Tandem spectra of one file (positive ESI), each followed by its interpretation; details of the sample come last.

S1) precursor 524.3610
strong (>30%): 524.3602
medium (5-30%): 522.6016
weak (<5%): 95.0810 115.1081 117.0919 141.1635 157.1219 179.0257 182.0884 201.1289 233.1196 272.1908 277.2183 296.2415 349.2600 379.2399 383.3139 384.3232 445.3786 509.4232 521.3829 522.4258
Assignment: By mass alone: 141.1635 C10H21+, 117.0919 C6H13O2+. Retention time: 350 s.

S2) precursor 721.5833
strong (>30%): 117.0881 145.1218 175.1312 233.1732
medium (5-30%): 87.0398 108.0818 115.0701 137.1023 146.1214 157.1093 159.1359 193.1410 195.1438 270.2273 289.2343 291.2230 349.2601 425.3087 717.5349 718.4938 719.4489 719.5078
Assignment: Best ion formula, uncertain: C40H81O10+. This scan alone may not settle the call. Estimated probability 0.80. Retention time: 360 s.
Assigned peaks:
m/z 425.3087 C21H45O8+
m/z 349.2601 C18H37O6+
m/z 289.2343 C16H33O4+
m/z 233.1732 C12H25O4+
m/z 193.1410 C9H21O4+
m/z 175.1312 C9H19O3+
m/z 159.1359 C9H19O2+
m/z 145.1218 C8H17O2+

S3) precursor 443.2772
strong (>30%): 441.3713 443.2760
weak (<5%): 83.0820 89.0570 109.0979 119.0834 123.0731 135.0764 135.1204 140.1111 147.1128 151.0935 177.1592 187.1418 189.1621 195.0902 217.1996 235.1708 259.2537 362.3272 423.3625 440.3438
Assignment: Best ion formula, uncertain: C25H40NaO5+. This spectrum alone may not be enough to confirm it. Retention time: 348 s.

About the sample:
Organism: Homo sapiens
Instrument: maXis
Clinical group: healthy
Material: skin
Title: DrugMetabolism
Tags: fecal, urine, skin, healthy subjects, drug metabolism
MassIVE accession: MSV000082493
